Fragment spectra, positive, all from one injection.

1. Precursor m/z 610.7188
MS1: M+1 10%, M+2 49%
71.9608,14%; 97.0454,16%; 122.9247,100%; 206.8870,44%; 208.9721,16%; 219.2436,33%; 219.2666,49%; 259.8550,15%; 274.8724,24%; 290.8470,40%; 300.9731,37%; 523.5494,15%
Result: Likely inorganic or metal-containing ion. Estimated probability 0.65. tR 75 s. Collision energy 40.

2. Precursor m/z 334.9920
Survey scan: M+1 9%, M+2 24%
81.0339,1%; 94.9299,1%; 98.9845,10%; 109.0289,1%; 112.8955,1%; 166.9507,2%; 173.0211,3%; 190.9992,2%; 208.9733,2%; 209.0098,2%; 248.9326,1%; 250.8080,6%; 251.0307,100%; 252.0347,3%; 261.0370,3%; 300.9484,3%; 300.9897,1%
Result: Tentative formulas, best first: C11H12ClN2O4S2+, score 0.14. tR 75 s. Collision energy 40.

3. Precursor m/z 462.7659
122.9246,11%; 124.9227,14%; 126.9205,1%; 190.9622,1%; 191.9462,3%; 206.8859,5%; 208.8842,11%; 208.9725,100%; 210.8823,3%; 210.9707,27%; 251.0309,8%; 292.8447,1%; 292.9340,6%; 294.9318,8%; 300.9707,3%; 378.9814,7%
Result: Likely inorganic or metal-containing ion. Estimated probability 0.80. The spectrum may be mixed. tR 75 s. Collision energy 40.

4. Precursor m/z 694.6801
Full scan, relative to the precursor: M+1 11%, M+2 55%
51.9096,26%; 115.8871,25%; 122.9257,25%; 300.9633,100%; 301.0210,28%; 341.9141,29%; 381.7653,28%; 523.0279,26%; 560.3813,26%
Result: Likely inorganic or metal-containing ion. Estimated probability 0.65. tR 75 s. Collision energy 40.

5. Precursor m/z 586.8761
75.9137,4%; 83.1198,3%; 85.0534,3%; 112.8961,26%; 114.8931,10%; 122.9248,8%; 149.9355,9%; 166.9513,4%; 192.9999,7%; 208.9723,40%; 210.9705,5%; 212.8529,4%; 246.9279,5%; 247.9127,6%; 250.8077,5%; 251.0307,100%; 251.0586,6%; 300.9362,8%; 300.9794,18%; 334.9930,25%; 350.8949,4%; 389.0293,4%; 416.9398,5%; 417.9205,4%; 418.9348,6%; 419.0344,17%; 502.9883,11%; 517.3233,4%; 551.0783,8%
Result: Likely inorganic or metal-containing ion. Estimated probability 0.80. tR 75 s. Collision energy 40.

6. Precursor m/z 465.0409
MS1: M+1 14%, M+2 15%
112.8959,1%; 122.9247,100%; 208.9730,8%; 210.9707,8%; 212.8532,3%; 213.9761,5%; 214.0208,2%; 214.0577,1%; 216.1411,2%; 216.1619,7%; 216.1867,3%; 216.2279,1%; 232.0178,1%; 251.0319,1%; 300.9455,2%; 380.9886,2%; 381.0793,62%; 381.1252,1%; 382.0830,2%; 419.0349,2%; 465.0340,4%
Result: Likely inorganic or metal-containing ion. Estimated probability 0.80. tR 75 s. Collision energy 40.

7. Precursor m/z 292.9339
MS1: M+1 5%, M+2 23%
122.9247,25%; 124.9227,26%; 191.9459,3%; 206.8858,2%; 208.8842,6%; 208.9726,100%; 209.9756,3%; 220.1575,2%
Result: Likely inorganic or metal-containing ion. Estimated probability 0.80. tR 75 s. Collision energy 40.

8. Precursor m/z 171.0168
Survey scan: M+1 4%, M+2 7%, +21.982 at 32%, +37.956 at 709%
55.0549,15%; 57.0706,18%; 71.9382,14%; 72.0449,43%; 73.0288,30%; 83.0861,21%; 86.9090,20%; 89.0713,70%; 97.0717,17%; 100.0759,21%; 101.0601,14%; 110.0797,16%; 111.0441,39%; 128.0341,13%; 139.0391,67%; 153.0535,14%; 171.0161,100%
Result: Best ion formula, uncertain: C4H8KN2O3+. This ion alone may not settle the call. tR 75 s. Collision energy 40.

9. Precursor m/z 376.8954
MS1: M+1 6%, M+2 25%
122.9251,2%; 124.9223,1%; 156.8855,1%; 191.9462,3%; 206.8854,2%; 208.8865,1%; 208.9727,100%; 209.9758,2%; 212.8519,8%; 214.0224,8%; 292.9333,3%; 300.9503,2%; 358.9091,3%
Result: Likely inorganic or metal-containing ion. Estimated probability 0.80. tR 75 s. Collision energy 40.

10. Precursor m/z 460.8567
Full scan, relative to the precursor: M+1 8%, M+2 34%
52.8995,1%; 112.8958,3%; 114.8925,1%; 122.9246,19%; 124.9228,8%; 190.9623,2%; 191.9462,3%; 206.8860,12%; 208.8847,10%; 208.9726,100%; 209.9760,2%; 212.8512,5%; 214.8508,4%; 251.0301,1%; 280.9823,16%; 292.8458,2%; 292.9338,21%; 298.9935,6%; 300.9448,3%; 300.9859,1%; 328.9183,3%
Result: Likely inorganic or metal-containing ion. Estimated probability 0.80. tR 75 s. Collision energy 40.

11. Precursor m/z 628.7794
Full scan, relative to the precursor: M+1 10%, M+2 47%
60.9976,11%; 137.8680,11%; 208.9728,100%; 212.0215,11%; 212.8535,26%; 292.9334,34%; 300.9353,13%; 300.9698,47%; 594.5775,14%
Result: Likely inorganic or metal-containing ion. Estimated probability 0.80. tR 75 s. Collision energy 40.

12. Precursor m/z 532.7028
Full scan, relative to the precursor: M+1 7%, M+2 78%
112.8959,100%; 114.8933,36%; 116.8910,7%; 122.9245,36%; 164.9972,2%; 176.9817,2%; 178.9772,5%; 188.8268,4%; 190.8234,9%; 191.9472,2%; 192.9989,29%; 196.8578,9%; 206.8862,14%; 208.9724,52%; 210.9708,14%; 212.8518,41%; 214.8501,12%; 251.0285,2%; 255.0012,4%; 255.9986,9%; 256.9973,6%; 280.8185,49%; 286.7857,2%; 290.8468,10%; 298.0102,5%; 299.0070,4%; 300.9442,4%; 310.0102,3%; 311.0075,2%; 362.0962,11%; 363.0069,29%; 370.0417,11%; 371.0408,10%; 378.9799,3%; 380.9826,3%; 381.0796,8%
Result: Likely inorganic or metal-containing ion. Estimated probability 0.80. tR 75 s. Collision energy 40.

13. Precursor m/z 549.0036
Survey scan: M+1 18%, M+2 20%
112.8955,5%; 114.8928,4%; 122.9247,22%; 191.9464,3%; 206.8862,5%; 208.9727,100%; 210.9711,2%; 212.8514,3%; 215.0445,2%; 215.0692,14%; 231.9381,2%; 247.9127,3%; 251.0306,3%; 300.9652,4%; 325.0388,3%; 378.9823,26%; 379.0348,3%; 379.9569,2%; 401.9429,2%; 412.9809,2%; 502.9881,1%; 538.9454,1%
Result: Likely inorganic or metal-containing ion. Estimated probability 0.80. tR 76 s. Collision energy 40.

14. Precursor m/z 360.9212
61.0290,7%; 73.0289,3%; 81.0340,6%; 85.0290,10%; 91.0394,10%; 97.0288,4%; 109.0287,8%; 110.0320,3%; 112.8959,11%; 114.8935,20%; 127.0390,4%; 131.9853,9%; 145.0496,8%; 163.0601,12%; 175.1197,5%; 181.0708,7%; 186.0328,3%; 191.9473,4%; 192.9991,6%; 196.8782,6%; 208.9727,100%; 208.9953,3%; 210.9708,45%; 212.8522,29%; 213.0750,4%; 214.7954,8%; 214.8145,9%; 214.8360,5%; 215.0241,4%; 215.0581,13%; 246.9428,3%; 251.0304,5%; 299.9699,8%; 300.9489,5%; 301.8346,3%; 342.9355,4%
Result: By mass alone: 109.0287 C6H5O2+, 91.0394 C3H7O3+, 85.0290 C4H5O2+, 81.0340 C5H5O+, 61.0290 C2H5O2+. The spectrum may be mixed. tR 76 s. Collision energy 40.

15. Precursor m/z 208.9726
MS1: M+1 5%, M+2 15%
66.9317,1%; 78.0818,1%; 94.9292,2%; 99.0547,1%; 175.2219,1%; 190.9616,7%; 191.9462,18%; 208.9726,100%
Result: Likely inorganic or metal-containing ion. Estimated probability 0.80. tR 76 s. Collision energy 40.

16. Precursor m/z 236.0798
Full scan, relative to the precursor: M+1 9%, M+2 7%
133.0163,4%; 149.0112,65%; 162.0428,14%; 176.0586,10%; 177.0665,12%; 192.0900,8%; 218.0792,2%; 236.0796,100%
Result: [M+K]+ of C9H15N3O2; best candidate, uncertain: Hercynine, C[N+](C)(C)C(Cc1cnc[nH]1)C(=O)[O-]. Class: Carboxylic acids and derivatives. This ion alone may not settle the call. Estimated probability 0.65. tR 76 s. Collision energy 40.
Peak assignments: 236.0796 = precursor; 192.0900 = C8H15KN3+ loss of CO2; 176.0586 = C7H11KN3+ loss of C2H4O2; 162.0428 = C6H9KN3+ loss of C3H6O2; 149.0112 = C5H6KN2O+ loss of C4H9NO; 133.0163 = C5H6KN2+

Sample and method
Sample origin: Triticum aestivum
Acquired on: Thermo Q Exactive HF-X Orbitrap
Material: grain
Extract: 80% methanol
Strain: Zhengmai 7698
Method: positive polarity, C18
Run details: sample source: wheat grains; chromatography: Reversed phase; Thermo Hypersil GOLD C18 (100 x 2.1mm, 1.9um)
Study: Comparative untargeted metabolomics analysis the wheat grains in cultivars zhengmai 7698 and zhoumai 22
